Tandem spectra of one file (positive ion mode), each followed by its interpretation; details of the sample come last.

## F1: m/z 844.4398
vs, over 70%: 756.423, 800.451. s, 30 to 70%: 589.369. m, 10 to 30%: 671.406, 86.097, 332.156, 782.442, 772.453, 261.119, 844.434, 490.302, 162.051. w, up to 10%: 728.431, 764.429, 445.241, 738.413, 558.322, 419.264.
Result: Mass differences fit CO2 to 800.451. Small ions: 86.097 C5H12N+. Observed at 7.8 min.

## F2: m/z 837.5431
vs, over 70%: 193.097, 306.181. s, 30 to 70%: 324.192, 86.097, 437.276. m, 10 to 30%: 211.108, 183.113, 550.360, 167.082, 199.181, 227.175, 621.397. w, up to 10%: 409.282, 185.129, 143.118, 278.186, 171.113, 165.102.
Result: Small ions: 171.113 C8H15N2O2+, 167.082 C8H11N2O2+, 143.118 C7H15N2O+, 86.097 C5H12N+. Observed at 7.9 min.

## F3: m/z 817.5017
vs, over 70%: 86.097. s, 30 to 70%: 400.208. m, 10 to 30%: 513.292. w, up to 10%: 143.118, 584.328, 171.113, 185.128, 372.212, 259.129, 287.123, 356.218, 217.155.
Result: Small ions: 143.118 C7H15N2O+, 86.097 C5H12N+. Observed at 7.9 min.

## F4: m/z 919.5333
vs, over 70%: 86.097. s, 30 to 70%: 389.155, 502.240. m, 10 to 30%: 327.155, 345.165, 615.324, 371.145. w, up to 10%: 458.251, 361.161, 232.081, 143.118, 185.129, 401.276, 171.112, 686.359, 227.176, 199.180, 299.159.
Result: Small ions: 143.118 C7H15N2O+, 86.097 C5H12N+. Observed at 7.9 min.

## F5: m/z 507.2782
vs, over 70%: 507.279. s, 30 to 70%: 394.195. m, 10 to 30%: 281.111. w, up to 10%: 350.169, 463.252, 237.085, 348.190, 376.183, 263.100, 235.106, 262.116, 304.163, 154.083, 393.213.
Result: Tentative composition C23H40N4NaO7+. This ion alone may not settle the call. Observed at 7.9 min.
Peak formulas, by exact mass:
- 237.085 C9H14N2NaO4+
- 348.190 C16H27N3NaO4+
- 350.169 C15H25N3NaO5+
- 394.195 C17H29N3NaO6+
- 463.252 C21H36N4NaO6+ loss of C2H4O
- 507.279 precursor

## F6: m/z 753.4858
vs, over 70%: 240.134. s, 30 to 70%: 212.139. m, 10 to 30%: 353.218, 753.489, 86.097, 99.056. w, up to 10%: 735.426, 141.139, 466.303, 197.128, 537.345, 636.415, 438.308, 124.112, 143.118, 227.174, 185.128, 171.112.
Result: Small ions: 141.139 C8H17N2+, 99.056 C4H7N2O+, 86.097 C5H12N+. Observed at 7.9 min.

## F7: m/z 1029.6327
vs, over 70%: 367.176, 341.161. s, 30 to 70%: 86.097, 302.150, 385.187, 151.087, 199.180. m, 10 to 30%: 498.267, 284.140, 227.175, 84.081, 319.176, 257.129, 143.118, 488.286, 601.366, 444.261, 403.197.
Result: Small ions: 151.087 C8H11N2O+, 143.118 C7H15N2O+, 86.097 C5H12N+, 84.081 C5H10N+. Observed at 7.9 min.

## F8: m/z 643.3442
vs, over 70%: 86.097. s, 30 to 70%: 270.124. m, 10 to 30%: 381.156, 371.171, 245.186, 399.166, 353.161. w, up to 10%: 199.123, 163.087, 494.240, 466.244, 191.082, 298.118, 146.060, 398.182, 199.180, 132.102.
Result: Tentative composition C32H47N6O8+. Observed at 7.9 min.
Peak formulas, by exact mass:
- 86.097 C5H12N+
- 163.087 C9H11N2O+
- 191.082 C10H11N2O2+
- 199.123 C13H15N2+
- 245.186 C12H25N2O3+
- 270.124 C15H16N3O2+
- 298.118 C16H16N3O3+
- 399.166 C20H23N4O5+
- 466.244 C24H36NO8+
- 494.240 C26H32N5O5+

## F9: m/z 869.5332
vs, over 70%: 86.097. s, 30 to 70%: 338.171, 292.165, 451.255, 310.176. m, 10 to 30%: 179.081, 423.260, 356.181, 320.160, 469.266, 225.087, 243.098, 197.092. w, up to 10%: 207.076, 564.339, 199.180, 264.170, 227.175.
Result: Small ions: 86.097 C5H12N+. Observed at 8.0 min.

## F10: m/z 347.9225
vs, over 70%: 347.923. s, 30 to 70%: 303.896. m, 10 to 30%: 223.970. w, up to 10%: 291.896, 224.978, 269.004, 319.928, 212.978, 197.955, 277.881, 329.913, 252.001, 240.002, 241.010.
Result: Tentative formulas, best first: C6H8BrClN3O7+ (score 0.17, explains 95%). Observed at 8.0 min.

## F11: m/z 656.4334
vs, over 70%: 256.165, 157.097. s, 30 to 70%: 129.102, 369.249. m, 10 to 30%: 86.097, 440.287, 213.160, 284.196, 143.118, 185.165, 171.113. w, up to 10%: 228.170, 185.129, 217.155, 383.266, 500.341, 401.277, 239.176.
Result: Tentative composition C31H58N7O8+. Observed at 8.0 min.
Peak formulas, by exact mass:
- 86.097 C5H12N+
- 129.102 C6H13N2O+
- 143.118 C7H15N2O+
- 157.097 C7H13N2O2+
- 171.113 C8H15N2O2+
- 185.129 C9H17N2O2+
- 185.165 C10H21N2O+
- 213.160 C11H21N2O2+
- 217.155 C10H21N2O3+
- 256.165 C12H22N3O3+
- 284.196 C12H24N6O2+•
- 440.287 C21H38N5O5+
Possible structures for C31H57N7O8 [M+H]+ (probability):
- CCC(C)C(NC(=O)C(NC(=O)C(CCCCN)NC(=O)C(CO)NC(=O)C1CCCN1)C(C)C)C(=O)NC(CC(C)C)C(=O)O: 14%
- CC(C)CC(NC(=O)C(C)N)C(=O)NC(C)C(=O)NC(CC(C)C)C(=O)NC(C(=O)NC(C(=O)NC(C)C(=O)O)C(C)C)C(C)C: 11%
- something else: 75%

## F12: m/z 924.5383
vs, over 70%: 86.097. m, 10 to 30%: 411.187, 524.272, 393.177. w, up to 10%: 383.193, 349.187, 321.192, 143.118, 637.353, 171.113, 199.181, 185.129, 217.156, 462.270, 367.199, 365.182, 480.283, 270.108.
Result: Small ions: 143.118 C7H15N2O+, 86.097 C5H12N+. Observed at 8.0 min.

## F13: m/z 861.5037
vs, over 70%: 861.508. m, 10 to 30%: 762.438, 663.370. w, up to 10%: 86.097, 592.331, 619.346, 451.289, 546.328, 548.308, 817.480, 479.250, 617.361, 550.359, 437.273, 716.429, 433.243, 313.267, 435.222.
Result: Small ions: 86.097 C5H12N+. Observed at 8.0 min.

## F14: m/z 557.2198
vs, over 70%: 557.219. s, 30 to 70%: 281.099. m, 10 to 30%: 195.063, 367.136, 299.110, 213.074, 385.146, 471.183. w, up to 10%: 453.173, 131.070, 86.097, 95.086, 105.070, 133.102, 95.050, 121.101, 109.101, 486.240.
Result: Small ions: 105.070 C8H9+, 95.086 C7H11+, 86.097 C5H12N+. Observed at 8.0 min.

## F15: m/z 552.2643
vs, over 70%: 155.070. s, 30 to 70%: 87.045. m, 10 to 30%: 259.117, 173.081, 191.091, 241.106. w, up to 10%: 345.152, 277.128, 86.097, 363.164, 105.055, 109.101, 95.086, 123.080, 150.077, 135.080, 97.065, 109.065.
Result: [M+NH4]+ of C24H38O13, probably CC(O)CC(=O)OC(C)CC(=O)OC(C)CC(=O)OC(C)CC(=O)OC(C)CC(=O)OC(C)CC(=O)O. Observed at 8.0 min.
Peak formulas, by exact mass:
- 87.045 C4H7O2+
- 95.086 C7H11+
- 105.055 C4H9O3+
- 109.101 C8H13+
- 123.080 C8H11O+
- 155.070 C8H11O3+
- 173.081 C8H13O4+
- 191.091 C8H15O5+
Possible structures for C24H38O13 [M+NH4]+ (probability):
- CC(O)CC(=O)OC(C)CC(=O)OC(C)CC(=O)OC(C)CC(=O)OC(C)CC(=O)OC(C)CC(=O)O: 74%
- something else: 26%

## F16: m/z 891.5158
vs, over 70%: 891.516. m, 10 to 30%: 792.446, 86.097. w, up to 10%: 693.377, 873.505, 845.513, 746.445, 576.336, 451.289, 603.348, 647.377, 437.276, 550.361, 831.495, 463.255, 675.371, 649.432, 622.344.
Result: Mass differences fit CH2O2 to 845.513, C2H4O2 to 831.495. Small ions: 86.097 C5H12N+. Observed at 8.1 min.

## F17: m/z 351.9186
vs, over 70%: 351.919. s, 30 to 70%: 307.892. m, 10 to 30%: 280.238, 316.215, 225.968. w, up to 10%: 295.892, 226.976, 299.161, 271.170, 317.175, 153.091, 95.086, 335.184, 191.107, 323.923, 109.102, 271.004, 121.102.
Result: Small ions: 109.102 C8H13+, 95.086 C7H11+. Observed at 8.1 min.

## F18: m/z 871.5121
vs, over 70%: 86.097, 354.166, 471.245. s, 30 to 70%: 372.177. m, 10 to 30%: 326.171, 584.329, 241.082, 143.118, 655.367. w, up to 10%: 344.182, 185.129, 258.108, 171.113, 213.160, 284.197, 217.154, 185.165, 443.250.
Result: Small ions: 143.118 C7H15N2O+, 86.097 C5H12N+. Observed at 8.1 min.

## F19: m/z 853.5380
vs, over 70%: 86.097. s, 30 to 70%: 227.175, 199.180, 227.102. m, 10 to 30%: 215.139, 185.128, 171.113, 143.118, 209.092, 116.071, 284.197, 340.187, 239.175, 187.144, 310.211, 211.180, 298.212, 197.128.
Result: Small ions: 143.118 C7H15N2O+, 116.071 C5H10NO2+, 86.097 C5H12N+. Observed at 8.1 min.

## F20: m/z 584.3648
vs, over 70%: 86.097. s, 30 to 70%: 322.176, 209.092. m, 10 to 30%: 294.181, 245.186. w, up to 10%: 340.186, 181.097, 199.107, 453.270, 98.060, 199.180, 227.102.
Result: Likely formula C28H49N5O8 ([M+H]+, ion C28H50N5O8+). Observed at 8.1 min.
Peak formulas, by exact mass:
- 86.097 C5H12N+
- 181.097 C9H13N2O2+
- 209.092 C10H13N2O3+
- 245.186 C12H25N2O3+
- 322.176 C16H24N3O4+
- 340.186 C16H26N3O5+

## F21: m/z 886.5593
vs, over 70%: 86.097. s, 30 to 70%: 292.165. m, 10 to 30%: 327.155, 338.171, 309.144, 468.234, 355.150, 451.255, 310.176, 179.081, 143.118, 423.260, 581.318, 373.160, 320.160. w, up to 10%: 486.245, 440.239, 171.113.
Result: Small ions: 143.118 C7H15N2O+, 86.097 C5H12N+. Observed at 8.1 min.

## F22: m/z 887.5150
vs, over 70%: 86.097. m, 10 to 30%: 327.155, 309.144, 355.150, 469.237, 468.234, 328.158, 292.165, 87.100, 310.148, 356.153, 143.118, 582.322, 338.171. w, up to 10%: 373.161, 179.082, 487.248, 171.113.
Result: Small ions: 171.113 C8H15N2O2+, 143.118 C7H15N2O+, 86.097 C5H12N+. Observed at 8.1 min.

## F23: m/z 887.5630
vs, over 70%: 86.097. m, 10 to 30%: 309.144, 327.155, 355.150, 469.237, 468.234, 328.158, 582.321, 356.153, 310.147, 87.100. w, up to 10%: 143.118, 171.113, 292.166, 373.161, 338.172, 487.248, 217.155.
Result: Small ions: 143.118 C7H15N2O+, 86.097 C5H12N+. Observed at 8.1 min.

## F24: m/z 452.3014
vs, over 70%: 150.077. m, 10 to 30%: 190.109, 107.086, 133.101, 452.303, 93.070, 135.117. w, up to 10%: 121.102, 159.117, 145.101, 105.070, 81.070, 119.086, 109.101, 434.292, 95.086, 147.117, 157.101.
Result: Tentative formulas, best first: C26H38N5O2+ (score 0.82, explains 96%). If C26H38N5O2+: fragments: 434.292 C26H36N5O+, 190.109 C9H12N5+, 159.117 C12H15+, 157.101 C12H13+, 150.077 C6H8N5+, 147.117 C11H15+, 145.101 C11H13+, 135.117 C10H15+, 133.101 C10H13+, 121.102 C9H13+, 119.086 C9H11+, 109.101 C8H13+, 107.086 C8H11+, 105.070 C8H9+, 95.086 C7H11+, 93.070 C7H9+, 81.070 C6H9+. Observed at 8.2 min.

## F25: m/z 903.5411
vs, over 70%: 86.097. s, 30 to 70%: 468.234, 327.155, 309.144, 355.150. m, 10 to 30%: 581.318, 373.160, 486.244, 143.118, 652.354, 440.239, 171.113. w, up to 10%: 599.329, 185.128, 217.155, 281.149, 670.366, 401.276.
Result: Small ions: 143.118 C7H15N2O+, 86.097 C5H12N+. Observed at 8.2 min.

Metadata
Source given for the study: environmental samples
MS platform: Q Exactive
Study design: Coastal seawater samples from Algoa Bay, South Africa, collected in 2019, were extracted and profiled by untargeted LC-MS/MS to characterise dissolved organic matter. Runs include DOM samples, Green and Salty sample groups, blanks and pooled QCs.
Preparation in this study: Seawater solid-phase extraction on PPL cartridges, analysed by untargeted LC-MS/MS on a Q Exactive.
Extract: PPL solid-phase extraction
Material: coastal sea water DOM
Dataset: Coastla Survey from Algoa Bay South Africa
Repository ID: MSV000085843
